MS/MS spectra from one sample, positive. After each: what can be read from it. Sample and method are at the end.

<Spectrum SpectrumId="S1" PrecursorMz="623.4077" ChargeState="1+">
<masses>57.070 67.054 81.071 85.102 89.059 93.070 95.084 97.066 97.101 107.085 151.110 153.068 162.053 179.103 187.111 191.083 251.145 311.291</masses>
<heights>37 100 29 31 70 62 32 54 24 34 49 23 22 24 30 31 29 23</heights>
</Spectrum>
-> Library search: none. No confident formula. Fragments with one fitting formula: 107.085 C8H11+, 97.101 C7H13+, 93.070 C7H9+, 89.059 C4H9O2+, 67.054 C5H7+, 57.070 C4H9+. Often a marker: 89.059 (polyethylene glycol unit); isomers are possible. Observed at 7.2 min.

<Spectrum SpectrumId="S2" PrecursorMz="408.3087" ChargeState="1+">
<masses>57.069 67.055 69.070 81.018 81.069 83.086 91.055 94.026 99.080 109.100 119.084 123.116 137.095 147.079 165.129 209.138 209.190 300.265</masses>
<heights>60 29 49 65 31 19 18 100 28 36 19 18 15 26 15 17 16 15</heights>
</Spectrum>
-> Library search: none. Formula candidates: C24H42NO4+ 0.19. Fragments with one fitting formula: 123.116 C9H15+, 83.086 C6H11+, 81.069 C6H9+, 69.070 C5H9+, 67.055 C5H7+, 57.069 C4H9+. Observed at 7.1 min.

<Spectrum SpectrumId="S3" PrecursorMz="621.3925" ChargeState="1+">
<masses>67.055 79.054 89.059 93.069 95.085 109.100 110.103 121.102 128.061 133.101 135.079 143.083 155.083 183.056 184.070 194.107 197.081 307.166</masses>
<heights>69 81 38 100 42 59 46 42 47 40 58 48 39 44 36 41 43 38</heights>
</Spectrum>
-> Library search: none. No confident formula. Fragments with one fitting formula: 133.101 C10H13+, 109.100 C8H13+, 95.085 C7H11+, 89.059 C4H9O2+, 79.054 C6H7+, 67.055 C5H7+. Often a marker: 89.059 (polyethylene glycol unit); isomers are possible. Observed at 7.2 min.

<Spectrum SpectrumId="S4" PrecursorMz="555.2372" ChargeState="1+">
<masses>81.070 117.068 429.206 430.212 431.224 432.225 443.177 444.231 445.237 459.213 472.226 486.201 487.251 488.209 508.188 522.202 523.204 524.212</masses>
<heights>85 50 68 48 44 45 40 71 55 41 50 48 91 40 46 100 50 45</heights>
<ion>"C6H9+" "" "" "" "C29H27N4+" "" "C30H23N2O2+" "" "" "C28H28N4NaO+ (C5H4O2 lost)" "" "C29H27N4NaO2+•" "C32H31N4O+ (CHNaO2 lost)" "" "" "" "" ""</ion>
</Spectrum>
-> Tentative composition C33H32N4NaO3+. This ion alone may not settle the call. (p = 0.67). Observed at 7.2 min.

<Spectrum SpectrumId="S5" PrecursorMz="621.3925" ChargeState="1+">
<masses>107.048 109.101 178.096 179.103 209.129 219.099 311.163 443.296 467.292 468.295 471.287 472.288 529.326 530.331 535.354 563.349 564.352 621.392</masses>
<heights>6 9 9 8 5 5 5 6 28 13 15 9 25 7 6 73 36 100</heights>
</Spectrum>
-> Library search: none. No confident formula. Fragments with one fitting formula: 109.101 C8H13+. Observed at 7.2 min.

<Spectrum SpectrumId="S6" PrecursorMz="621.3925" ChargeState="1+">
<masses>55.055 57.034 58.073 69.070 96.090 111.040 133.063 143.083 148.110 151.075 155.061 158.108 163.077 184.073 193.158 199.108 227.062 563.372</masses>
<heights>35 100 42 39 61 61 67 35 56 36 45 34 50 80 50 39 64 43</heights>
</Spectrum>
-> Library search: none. No confident formula. Fragments with one fitting formula: 69.070 C5H9+, 57.034 C3H5O+, 55.055 C4H7+. Observed at 7.2 min.

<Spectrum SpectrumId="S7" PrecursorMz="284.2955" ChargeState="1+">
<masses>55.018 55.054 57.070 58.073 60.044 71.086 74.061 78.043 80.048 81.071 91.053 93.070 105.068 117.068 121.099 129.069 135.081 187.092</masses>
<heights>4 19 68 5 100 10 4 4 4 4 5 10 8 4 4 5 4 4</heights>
<ion>"" "C4H7+" "C4H9+" "" "C2H6NO+" "C5H11+" "" "" "" "C6H9+" "" "C7H9+" "" "" "" "" "" ""</ion>
</Spectrum>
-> Likely formula C18H37NO ([M+H]+, ion C18H38NO+). (p = 0.84). Observed at 7.2 min.

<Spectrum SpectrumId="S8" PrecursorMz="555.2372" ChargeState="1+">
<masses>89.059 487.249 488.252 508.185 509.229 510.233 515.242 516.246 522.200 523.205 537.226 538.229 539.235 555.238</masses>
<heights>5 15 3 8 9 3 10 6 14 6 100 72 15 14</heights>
<ion>"" "" "" "" "C32H30N4NaO+ (CH2O2 lost)" "" "" "" "" "" "C33H30N4NaO2+ (H2O lost)" "" "" "C33H32N4NaO3+ precursor"</ion>
</Spectrum>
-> Tentative composition C33H32N4NaO3+. Likely class: Tetrapyrroles and derivatives. This ion alone may not settle the call. (p = 0.74). Observed at 7.2 min.

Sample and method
Sample origin: Tunicata
Acquired on: 6545 Q-TOF LC/MS
Study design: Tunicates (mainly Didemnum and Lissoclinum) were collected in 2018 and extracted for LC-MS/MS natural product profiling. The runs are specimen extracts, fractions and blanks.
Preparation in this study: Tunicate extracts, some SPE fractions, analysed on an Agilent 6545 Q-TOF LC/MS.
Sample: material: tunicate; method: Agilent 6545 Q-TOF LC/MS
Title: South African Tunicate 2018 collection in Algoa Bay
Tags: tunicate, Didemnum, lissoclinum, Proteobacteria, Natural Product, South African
